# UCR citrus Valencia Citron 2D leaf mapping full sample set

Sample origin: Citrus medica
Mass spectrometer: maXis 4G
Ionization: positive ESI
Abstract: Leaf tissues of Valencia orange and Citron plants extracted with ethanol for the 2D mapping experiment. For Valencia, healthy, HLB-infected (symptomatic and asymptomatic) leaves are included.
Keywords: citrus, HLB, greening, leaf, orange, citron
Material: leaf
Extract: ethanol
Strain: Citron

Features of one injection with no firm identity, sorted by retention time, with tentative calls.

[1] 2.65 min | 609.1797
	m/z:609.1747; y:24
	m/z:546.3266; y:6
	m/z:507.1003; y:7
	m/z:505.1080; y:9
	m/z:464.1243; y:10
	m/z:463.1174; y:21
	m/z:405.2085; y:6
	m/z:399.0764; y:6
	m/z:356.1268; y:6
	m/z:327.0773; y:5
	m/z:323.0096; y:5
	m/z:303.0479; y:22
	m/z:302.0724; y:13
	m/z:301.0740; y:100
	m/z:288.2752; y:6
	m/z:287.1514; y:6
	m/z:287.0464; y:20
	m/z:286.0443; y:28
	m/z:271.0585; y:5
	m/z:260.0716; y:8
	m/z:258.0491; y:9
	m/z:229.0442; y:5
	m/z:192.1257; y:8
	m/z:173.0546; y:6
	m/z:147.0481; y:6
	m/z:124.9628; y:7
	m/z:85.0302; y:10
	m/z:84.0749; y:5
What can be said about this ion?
C28H33O15+; most likely C28H32O15 as [M+H]+. No structure assigned. Class: Flavonoids. Estimated probability 0.75.
Candidates for C28H32O15 [M+H]+, with the chance of each: Diosmin, COc1ccc(-c2cc(=O)c3c(O)cc(OC4OC(COC5OC(C)C(O)C(O)C5O)C(O)C(O)C4O)cc3o2)cc1O, p=0.10; none of these, p=0.90
Assigned peaks: 609.1747 precursor; 505.1080 C27H21O10+ loss of CH12O5; 399.0764 C13H19O14+; 323.0096 C6H11O15+; 303.0479 C15H11O7+; 301.0740 C9H17O11+; 271.0585 C15H11O5+

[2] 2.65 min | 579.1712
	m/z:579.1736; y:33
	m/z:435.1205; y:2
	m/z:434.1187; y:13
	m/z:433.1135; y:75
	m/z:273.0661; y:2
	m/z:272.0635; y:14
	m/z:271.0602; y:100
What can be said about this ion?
[M+H]+ of C27H30O14; a weak lead is Isorhoifolin, CC1OC(OCC2OC(Oc3cc(O)c4c(=O)cc(-c5ccc(O)cc5)oc4c3)C(O)C(O)C2O)C(O)C(O)C1O or something close to it. Estimated probability 0.68.
Candidates for C27H30O14 [M+H]+, with the chance of each: Isorhoifolin, CC1OC(OCC2OC(Oc3cc(O)c4c(=O)cc(-c5ccc(O)cc5)oc4c3)C(O)C(O)C2O)C(O)C(O)C1O, p=0.68; none of these, p=0.32
Assigned peaks: 579.1736 precursor; 433.1135 C21H21O10+ loss of C6H10O4; 271.0602 C15H11O5+

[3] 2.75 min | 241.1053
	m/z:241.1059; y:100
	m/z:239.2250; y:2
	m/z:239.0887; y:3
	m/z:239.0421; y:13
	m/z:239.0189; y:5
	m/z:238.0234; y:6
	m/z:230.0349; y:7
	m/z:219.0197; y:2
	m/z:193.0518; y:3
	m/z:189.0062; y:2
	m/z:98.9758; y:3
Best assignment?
Tentative composition C10H18NaO5+. Another ion of the same compound would help confirm this.

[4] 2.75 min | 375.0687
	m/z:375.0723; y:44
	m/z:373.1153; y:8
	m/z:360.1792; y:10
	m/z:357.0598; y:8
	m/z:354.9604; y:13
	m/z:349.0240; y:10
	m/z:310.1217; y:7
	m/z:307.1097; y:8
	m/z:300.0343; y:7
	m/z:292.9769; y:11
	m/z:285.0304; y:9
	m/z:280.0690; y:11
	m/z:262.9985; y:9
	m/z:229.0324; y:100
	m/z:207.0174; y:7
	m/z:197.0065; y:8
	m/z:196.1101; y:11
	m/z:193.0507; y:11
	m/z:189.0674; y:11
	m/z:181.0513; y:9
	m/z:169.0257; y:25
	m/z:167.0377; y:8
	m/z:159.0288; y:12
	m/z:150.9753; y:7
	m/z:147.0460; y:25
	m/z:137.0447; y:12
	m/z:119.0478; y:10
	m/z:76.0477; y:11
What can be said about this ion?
Tentative composition C16H16NaO9+. A better scan would help confirm this. Estimated probability 0.69.
Candidates for C16H16O9 [M+Na]+, with the chance of each: COC(=O)CC(C(=O)O)C(OC(=O)C=Cc1ccc(O)cc1)C(=O)O, p=0.21; none of these, p=0.79
Assigned peaks: 357.0598 C16H14NaO8+ loss of H2O; 169.0257 C9H6NaO2+; 159.0288 C6H7O5+; 137.0447 C4H9O5+; 119.0478 C8H7O+

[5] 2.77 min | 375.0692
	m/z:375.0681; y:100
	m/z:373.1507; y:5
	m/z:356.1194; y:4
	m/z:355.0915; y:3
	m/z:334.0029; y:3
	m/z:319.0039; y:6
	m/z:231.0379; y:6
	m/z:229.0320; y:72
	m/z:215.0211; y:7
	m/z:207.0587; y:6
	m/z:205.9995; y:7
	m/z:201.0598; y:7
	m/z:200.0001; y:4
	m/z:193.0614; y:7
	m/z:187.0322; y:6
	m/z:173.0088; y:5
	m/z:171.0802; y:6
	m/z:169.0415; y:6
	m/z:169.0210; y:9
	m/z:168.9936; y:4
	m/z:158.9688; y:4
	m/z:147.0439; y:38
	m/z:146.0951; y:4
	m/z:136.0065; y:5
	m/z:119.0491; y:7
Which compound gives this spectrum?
Tentative composition C16H16NaO9+. A better scan would help confirm this. Estimated probability 0.67.
Candidates for C16H16O9 [M+Na]+, with the chance of each: COC(=O)CC(C(=O)O)C(OC(=O)C=Cc1ccc(O)cc1)C(=O)O, p=0.21; none of these, p=0.79
Assigned peaks: 375.0681 precursor; 319.0039 C12H8NaO9+ loss of C4H8; 193.0614 C12H10NaO+ loss of C4H6O8; 173.0088 C6H5O6+; 171.0802 C12H11O+; 147.0439 C9H7O2+; 119.0491 C8H7O+

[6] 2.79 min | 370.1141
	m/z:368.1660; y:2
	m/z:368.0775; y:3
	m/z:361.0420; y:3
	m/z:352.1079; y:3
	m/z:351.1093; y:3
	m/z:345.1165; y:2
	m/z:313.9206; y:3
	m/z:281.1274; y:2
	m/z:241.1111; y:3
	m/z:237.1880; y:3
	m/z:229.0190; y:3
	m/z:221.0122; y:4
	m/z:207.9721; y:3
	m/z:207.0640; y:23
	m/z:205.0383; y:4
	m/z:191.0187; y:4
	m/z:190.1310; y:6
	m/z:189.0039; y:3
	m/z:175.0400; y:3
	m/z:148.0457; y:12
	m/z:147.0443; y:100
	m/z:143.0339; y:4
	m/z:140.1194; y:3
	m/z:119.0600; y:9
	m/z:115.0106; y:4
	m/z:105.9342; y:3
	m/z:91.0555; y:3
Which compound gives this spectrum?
C16H20NO9+; most likely C16H16O9 as [M+NH4]+. No structure assigned. Another ion of the same compound would help confirm this. Estimated probability 0.77.
Assigned peaks: 207.0640 C11H11O4+ loss of C5H9NO5; 147.0443 C9H7O2+

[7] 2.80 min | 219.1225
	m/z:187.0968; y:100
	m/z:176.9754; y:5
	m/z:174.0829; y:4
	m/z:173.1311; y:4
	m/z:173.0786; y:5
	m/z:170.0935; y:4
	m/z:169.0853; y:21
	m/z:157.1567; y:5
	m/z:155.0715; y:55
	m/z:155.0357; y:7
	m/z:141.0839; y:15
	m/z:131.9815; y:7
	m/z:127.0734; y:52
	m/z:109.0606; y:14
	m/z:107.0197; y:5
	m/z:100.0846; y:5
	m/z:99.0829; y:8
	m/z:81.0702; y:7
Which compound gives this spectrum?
Composition C10H19O5+; not identified further. A better scan would help confirm this.

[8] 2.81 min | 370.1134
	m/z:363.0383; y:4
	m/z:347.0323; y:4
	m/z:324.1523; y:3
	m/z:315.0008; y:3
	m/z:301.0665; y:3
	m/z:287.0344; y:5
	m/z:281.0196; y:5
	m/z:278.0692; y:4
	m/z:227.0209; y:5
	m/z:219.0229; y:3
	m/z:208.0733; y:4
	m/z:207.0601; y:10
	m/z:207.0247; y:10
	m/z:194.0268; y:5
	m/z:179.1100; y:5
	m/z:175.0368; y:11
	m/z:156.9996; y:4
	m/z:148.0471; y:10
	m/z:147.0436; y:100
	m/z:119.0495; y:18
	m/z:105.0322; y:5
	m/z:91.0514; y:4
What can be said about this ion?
C16H20NO9+; most likely C16H16O9 as [M+NH4]+. No structure assigned. Another ion of the same compound would help confirm this. Estimated probability 0.78.
Assigned peaks: 147.0436 C9H7O2+; 119.0495 C8H7O+; 105.0322 C7H5O+
